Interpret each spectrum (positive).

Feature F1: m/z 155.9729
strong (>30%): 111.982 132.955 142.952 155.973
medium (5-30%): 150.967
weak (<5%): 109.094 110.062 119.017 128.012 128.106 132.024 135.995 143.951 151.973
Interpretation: Likely inorganic or metal-containing ion. (p = 0.80). RT = 1.4 min

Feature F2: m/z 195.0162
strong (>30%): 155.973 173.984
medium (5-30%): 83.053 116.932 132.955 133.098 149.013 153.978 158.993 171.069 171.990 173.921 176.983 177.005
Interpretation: Likely inorganic or metal-containing ion. (p = 0.80). RT = 1.8 min

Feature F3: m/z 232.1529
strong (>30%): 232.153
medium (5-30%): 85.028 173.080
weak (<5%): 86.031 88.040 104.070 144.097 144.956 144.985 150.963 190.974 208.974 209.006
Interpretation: Ion formula C11H22NO4+; adduct and structure open. Class: Fatty Acyls. A better scan would help confirm this. (p = 0.98). RT = 1.9 min.
Fragment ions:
232.153 precursor
173.080 C8H13O4+ (loss of C3H9N)
104.070 C4H10NO2+ (loss of C7H12O2)
85.028 C4H5O2+ (loss of C7H17NO2)

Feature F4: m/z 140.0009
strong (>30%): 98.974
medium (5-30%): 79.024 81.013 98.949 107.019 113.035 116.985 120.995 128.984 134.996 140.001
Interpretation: Likely inorganic or metal-containing ion. (p = 0.80). RT = 1.3 min

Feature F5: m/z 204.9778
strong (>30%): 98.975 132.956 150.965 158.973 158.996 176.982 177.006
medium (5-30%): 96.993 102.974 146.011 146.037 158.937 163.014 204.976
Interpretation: Neutral losses: CO to 176.982, CH2O2 to 158.973. RT = 1.3 min

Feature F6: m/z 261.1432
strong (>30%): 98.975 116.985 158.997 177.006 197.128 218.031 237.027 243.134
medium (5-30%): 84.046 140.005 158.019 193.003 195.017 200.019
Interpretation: Ion formula C11H21N2O5+; adduct and structure open. A better scan would help confirm this. Some main peaks are unassigned, so the spectrum may be mixed. RT = 1.8 min

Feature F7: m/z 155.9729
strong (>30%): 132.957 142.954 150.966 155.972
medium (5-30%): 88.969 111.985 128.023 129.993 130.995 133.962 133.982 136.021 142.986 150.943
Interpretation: Likely inorganic or metal-containing ion. (p = 0.80). RT = 1.9 min

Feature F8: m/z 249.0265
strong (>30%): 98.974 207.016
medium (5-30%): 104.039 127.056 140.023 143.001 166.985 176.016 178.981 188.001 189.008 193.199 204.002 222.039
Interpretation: Neutral losses: C2H2O to 207.016. RT = 1.4 min

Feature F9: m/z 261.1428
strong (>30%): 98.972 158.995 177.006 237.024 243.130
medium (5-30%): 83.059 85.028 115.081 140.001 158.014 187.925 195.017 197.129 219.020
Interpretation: Neutral losses: H2O to 243.130. Low-mass fragments fit 85.028 C4H5O2+. RT = 1.3 min

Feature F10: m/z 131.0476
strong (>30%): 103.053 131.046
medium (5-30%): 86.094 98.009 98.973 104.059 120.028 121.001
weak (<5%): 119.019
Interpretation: Best ion formula, uncertain: C9H7O+. A better scan would help confirm this. (p = 0.70). RT = 1.2 min.
Fragment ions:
103.053 C8H7+ (loss of CO)
Ranked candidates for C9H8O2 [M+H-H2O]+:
Cinnamic acid, O=C(O)C=Cc1ccccc1 0.30
not listed 0.70

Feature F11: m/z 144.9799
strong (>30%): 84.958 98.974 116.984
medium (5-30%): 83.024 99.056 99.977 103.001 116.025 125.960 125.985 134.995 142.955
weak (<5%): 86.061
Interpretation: Likely inorganic or metal-containing ion. (p = 0.80). RT = 1.7 min

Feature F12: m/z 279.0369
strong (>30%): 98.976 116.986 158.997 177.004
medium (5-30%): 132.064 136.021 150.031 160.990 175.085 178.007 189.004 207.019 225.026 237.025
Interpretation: Likely metal adduct ion. A better scan would help confirm this. (p = 0.83). RT = 1.8 min

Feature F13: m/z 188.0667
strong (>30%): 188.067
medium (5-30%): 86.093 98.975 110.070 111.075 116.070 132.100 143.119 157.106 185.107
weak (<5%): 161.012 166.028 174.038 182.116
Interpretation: Low-mass fragments fit 116.070 C5H10NO2+. RT = 1.2 min

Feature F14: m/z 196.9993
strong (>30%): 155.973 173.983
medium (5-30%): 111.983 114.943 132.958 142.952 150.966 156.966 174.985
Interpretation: Likely inorganic or metal-containing ion. (p = 0.80). RT = 1.6 min

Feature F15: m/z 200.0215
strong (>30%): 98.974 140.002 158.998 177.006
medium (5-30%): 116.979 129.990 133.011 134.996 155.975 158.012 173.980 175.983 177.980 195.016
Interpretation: Probably not a sample metabolite as such: calcium adduct ion, CaC6H10NO4+. A better scan would help confirm this. (p = 0.95). RT = 1.8 min

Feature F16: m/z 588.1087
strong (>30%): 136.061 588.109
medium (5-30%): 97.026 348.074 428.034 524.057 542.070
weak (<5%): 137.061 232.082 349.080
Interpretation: Likely CCOC1OC(COP(=O)(O)OP(=O)(O)OCC2OC(n3cnc4c(N)ncnc43)C(O)C2O)C(O)C1O or a close isomer (C17H27N5O14P2, [M+H]+). Class: Purine nucleotides. (p = 0.72). RT = 1.3 min.
Fragment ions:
588.109 precursor
524.057 C15H20N5O12P2+ (loss of C2H8O2)
Ranked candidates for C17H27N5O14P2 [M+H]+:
CCOC1OC(COP(=O)(O)OP(=O)(O)OCC2OC(n3cnc4c(N)ncnc43)C(O)C2O)C(O)C1O 0.72
not listed 0.28

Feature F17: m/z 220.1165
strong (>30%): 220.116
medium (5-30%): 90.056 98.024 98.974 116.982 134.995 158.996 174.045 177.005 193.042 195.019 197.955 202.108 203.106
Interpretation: Best ion formula, uncertain: C9H18NO5+. RT = 1.2 min

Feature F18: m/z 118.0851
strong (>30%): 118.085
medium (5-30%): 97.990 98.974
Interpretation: Best ion formula, uncertain: C5H12NO2+. A better scan would help confirm this. RT = 1.5 min

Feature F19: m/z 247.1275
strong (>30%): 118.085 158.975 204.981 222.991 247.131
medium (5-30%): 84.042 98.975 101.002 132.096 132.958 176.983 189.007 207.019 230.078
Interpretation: Neutral losses: C5H7NO3 to 118.085. Low-mass fragments fit 118.085 C5H12NO2+. RT = 1.3 min

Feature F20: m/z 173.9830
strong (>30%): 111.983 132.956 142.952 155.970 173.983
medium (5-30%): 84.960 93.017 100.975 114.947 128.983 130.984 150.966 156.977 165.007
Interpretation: Best ion formula, uncertain: C3H3ClFN3NaO+. A better scan would help confirm this. RT = 1.4 min

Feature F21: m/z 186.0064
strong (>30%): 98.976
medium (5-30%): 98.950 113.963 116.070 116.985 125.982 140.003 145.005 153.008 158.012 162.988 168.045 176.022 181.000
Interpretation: Probably not a sample metabolite as such: calcium adduct ion, CaC6H7N2ONa+. (p = 0.91). RT = 1.8 min

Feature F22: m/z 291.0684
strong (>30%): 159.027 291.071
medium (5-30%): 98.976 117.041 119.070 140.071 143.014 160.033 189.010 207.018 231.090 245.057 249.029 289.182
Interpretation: [M+Na]+ of C10H12N4O5; best candidate, uncertain: Inosine, O=c1nc[nH]c2c1ncn2C1OC(CO)C(O)C1O. Class: Purine nucleosides. A better scan would help confirm this. (p = 0.69). RT = 1.0 min.
Fragment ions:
291.071 precursor
159.027 C5H4N4NaO+ (loss of C5H8O4)
140.071 C7H10NO2+ (loss of C3H2N3NaO3)
Ranked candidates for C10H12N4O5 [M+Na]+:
Inosine, O=c1nc[nH]c2c1ncn2C1OC(CO)C(O)C1O 0.69
Allopurinol riboside, OCC1OC(n2ncc3c(O)ncnc32)C(O)C1O 0.04
not listed 0.27

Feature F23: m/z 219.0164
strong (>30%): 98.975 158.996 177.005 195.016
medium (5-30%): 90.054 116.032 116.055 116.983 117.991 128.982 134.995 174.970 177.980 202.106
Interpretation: Likely metal adduct ion. (p = 0.79). RT = 1.8 min

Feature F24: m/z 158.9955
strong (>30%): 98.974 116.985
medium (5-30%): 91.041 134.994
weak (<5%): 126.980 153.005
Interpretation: Likely inorganic or metal-containing ion. (p = 0.80). RT = 1.1 min

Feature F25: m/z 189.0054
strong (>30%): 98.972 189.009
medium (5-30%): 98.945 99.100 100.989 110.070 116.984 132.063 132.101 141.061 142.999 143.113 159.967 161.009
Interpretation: Best ion formula, uncertain: C6H6ClN2O3+. (p = 0.55). RT = 1.4 min.
Fragment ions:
161.009 C5H6ClN2O2+ (loss of CO)
142.999 C5H4ClN2O+ (loss of CH2O2)
116.984 C3H2ClN2O+ (loss of C3H4O2)
100.989 C3H2ClN2+ (loss of C3H4O3)

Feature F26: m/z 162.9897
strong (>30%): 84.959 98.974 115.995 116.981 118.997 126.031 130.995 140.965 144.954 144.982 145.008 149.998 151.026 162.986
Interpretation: Likely inorganic or metal-containing ion. A better scan would help confirm this. (p = 0.77). RT = 1.6 min

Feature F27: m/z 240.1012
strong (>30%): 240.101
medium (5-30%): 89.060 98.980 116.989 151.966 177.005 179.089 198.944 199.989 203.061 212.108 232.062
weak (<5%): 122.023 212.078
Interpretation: Best ion formula, uncertain: C15H14NO2+. RT = 1.8 min

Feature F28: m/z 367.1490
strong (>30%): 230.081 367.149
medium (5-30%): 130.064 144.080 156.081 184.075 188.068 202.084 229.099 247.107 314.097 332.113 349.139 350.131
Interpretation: The ion at 184.075 would be the monomer if this is a proton-bound dimer. Neutral losses: H2O to 349.139. Low-mass fragments fit 156.081 C11H10N+, 144.080 C10H10N+. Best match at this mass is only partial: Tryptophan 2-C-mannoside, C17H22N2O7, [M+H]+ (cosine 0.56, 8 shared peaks). RT = 1.2 min

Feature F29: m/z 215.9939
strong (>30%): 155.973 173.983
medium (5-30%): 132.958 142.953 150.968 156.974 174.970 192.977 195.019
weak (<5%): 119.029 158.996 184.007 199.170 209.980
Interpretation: Likely inorganic or metal-containing ion. (p = 0.80). RT = 1.5 min

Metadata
Source: Mus musculus
Instrument: maXis
Health: autism spectrum disorder model
Title: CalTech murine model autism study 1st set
